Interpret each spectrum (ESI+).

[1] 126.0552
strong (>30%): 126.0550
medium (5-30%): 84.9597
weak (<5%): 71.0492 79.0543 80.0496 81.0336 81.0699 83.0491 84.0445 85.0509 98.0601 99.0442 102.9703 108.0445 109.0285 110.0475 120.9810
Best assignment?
Ion formula C6H8NO2+; adduct and structure open. It comes off at 0.3 min.

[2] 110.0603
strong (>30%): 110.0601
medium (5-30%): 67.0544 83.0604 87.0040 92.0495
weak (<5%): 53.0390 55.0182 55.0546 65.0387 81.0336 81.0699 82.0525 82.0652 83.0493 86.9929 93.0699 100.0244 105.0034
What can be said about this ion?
Likely formula C6H7NO ([M+H]+, ion C6H8NO+). It comes off at 0.3 min.

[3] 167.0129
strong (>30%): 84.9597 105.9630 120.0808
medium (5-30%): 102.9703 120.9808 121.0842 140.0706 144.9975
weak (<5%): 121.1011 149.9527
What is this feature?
Reads as inorganic or metal-containing ion. This scan alone may not settle the call. Estimated probability 0.78. It comes off at 0.5 min.

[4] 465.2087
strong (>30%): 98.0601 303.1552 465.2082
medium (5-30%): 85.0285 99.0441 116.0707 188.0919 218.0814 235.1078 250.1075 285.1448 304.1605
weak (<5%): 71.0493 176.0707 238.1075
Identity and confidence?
[M+H]+ of C19H32N2O11; a weak lead is COC1=C(NC(CCC(N)=O)COC2OC(CO)C(O)C(O)C2O)CC(O)(CO)CC1=O or something close to it. Estimated probability 0.52. It comes off at 0.3 min.
Ranked candidates for C19H32N2O11 [M+H]+: COC1=C(NC(CCC(N)=O)COC2OC(CO)C(O)C(O)C2O)CC(O)(CO)CC1=O 0.26; COC1=C(NC(CCC(N)=O)COC2C(CO)OC(O)C(O)C2O)CC(O)(CO)CC1=O 0.13; other 0.61
Peak formulas, by exact mass: 71.0493 C4H7O+; 85.0285 C4H5O2+; 98.0601 C5H8NO+; 99.0441 C5H7O2+; 116.0707 C5H10NO2+; 176.0707 C10H10NO2+; 188.0919 C8H14NO4+; 218.0814 C12H12NO3+; 235.1078 C12H15N2O3+; 238.1075 C12H16NO4+; 250.1075 C13H16NO4+; 285.1448 C13H21N2O5+; 303.1552 C13H23N2O6+; 465.2082 C19H33N2O11+ precursor

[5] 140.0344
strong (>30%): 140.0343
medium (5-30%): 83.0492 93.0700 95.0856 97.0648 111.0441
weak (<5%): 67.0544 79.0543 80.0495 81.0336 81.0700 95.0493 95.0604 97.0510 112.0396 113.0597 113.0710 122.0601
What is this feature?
Best ion formula, uncertain: C6H6NO3+. This scan alone may not settle the call. It comes off at 0.5 min.

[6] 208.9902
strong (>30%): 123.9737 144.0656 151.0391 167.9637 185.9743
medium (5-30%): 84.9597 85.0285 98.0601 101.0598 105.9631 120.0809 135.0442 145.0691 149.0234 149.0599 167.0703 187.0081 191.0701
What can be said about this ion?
Reads as calcium adduct ion (CaC3H9N2O4S+). Estimated probability 0.58. It comes off at 0.4 min.

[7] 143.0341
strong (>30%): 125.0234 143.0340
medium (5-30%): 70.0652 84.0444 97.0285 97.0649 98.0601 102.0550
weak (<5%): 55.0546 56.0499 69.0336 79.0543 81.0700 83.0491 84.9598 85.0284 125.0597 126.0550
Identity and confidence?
Mass differences fit H2O to 125.0234, CH2O2 to 97.0285. Fragments with one fitting formula: 125.0234 C6H5O3+, 97.0285 C5H5O2+, 85.0284 C4H5O2+, 83.0491 C5H7O+, 69.0336 C4H5O+, 55.0546 C4H7+. No confident formula. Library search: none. It comes off at 0.4 min.

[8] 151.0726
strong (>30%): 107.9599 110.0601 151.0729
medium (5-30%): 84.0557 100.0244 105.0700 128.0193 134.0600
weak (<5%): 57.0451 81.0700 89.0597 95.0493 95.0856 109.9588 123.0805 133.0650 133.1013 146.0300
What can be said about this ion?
Fragments with one fitting formula: 110.0601 C6H8NO+, 95.0856 C7H11+, 95.0493 C6H7O+, 89.0597 C4H9O2+, 84.0557 C3H6N3+, 81.0700 C6H9+, 57.0451 C2H5N2+. No confident formula. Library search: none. It comes off at 0.4 min.

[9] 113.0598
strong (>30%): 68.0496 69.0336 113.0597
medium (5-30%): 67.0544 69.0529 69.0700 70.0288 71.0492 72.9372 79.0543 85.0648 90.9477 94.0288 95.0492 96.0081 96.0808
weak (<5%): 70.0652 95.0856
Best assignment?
Ion formula C6H9O2+; adduct and structure open. It comes off at 0.5 min.

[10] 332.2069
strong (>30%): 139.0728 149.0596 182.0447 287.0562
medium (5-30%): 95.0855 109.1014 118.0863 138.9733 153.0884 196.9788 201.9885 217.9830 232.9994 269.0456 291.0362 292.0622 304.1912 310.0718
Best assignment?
Best ion formula, uncertain: C16H30NO6+. This scan alone may not settle the call. It comes off at 0.4 min.

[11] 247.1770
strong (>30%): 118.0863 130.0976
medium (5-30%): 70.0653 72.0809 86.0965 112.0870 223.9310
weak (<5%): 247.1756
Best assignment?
Fragments with one fitting formula: 130.0976 C5H12N3O+, 118.0863 C5H12NO2+, 112.0870 C5H10N3+, 86.0965 C5H12N+, 72.0809 C4H10N+, 70.0653 C4H8N+. Ranked ion formulas (unconfirmed): C10H23N4O3+ (score 0.10, explains 73%). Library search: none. It comes off at 0.3 min.

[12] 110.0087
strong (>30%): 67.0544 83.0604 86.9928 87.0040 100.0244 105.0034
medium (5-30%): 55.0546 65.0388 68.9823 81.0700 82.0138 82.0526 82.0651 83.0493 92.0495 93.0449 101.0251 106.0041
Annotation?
Reads as magnesium adduct ion (MgC3H4NO2+). Estimated probability 0.79. It comes off at 0.3 min.

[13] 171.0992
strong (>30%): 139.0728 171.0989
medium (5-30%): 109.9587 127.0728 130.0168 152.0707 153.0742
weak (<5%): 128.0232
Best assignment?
Likely 2-N-(methoxymethyl)-1,3,5-triazine-2,4,6-triamine, COCNc1nc(N)nc(N)n1 (C5H10N6O, [M+H]+). Likely class: Triazines. Estimated probability 0.73. It comes off at 0.3 min.
Ranked candidates for C5H10N6O [M+H]+: 2-N-(methoxymethyl)-1,3,5-triazine-2,4,6-triamine, COCNc1nc(N)nc(N)n1 0.73; other 0.27

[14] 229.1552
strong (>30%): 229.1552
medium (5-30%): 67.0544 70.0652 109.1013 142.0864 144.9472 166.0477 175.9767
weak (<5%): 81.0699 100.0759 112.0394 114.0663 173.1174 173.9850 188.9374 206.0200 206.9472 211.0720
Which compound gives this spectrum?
Ion formula C11H21N2O3+; adduct and structure open. This scan alone may not settle the call. Estimated probability 0.95. It comes off at 0.4 min.
Peak formulas, by exact mass: 67.0544 C5H7+; 70.0652 C4H8N+; 81.0699 C6H9+; 100.0759 C5H10NO+; 109.1013 C8H13+; 112.0394 C5H6NO2+; 142.0864 C7H12NO2+ (loss of C4H9NO); 173.1174 C9H17O3+ (loss of C2H4N2); 229.1552 C11H21N2O3+ precursor

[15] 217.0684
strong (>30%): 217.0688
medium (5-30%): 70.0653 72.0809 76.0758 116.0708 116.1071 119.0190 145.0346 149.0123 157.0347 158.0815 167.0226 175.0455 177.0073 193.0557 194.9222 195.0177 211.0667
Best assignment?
Fragments with one fitting formula: 70.0653 C4H8N+. No confident formula. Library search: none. It comes off at 0.3 min.

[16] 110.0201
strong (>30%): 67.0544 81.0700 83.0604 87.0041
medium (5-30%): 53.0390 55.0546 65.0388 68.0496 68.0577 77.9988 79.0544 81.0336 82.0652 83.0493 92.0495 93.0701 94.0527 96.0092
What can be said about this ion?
Fragments with one fitting formula: 65.0388 C5H5+. No confident formula. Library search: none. It comes off at 0.4 min.

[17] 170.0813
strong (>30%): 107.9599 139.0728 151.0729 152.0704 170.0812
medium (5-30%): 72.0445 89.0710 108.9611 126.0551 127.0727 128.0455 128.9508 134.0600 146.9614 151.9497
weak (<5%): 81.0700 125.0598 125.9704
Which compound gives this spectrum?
Best ion formula, uncertain: C8H12NO3+. Much of the strong signal is not assigned to this ion. It comes off at 0.4 min.

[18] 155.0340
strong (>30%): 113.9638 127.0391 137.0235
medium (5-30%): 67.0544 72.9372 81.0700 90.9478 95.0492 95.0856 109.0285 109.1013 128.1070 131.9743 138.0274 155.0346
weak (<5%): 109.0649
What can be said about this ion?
Likely formula C7H6O4 ([M+H]+, ion C7H7O4+). Estimated probability 0.87. It comes off at 0.4 min.
Peak formulas, by exact mass: 67.0544 C5H7+ (loss of C2O4); 109.0285 C6H5O2+ (loss of CH2O2); 127.0391 C6H7O3+ (loss of CO); 137.0235 C7H5O3+ (loss of H2O); 155.0346 C7H7O4+ precursor

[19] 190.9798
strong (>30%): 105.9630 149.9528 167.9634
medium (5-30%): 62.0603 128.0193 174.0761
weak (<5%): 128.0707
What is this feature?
Reads as inorganic or metal-containing ion. Estimated probability 0.80. It comes off at 0.3 min.

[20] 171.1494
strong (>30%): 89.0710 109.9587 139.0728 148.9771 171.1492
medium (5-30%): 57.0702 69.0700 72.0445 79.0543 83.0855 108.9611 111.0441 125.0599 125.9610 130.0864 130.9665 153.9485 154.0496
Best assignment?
Best ion formula, uncertain: C9H19N2O+. This scan alone may not settle the call. Much of the strong signal is not assigned to this ion. It comes off at 0.5 min.

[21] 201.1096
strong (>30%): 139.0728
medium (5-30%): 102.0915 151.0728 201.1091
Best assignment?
Likely formula C6H12N6O2 ([M+H]+, ion C6H13N6O2+). Estimated probability 0.82. It comes off at 0.4 min.
Ranked candidates for C6H12N6O2 [M+H]+: COCNc1nc(N)nc(NCO)n1 0.24; other 0.76

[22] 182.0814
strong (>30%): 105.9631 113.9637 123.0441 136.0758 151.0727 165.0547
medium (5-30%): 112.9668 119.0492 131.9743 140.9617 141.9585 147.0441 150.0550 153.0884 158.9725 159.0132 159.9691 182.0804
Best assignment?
Tentatively Tyrosine, NC(Cc1ccc(O)cc1)C(=O)O (C9H11NO3, [M+H]+). Much of the strong signal is not assigned to this ion. It comes off at 0.4 min.

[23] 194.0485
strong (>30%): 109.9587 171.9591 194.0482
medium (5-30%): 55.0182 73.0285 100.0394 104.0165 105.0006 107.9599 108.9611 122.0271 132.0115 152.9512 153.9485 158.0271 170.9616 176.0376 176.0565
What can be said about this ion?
Mass differences fit H2O to 176.0376, 2 H2O to 158.0271. Fragments with one fitting formula: 100.0394 C4H6NO2+, 73.0285 C3H5O2+, 55.0182 C3H3O+. No confident formula. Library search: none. It comes off at 0.4 min.

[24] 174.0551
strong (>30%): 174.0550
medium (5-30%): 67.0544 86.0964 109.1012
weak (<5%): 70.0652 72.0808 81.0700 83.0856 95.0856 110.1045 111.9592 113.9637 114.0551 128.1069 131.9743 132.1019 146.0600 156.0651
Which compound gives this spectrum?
Best ion formula, uncertain: C10H8NO2+. This scan alone may not settle the call. It comes off at 0.4 min.

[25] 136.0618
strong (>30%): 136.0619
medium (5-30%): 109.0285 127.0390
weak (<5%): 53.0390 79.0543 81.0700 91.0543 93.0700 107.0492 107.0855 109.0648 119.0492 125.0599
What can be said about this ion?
Best ion formula, uncertain: C5H6N5+. It comes off at 0.4 min.

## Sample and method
Organism: Alternaria
Acquired on: Q Exactive
Material: fungal culture extract
Time: 3 weeks
Method: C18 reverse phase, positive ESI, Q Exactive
Extract: ethyl acetate
Dataset: Chemical and Genetic Fungal Diversity
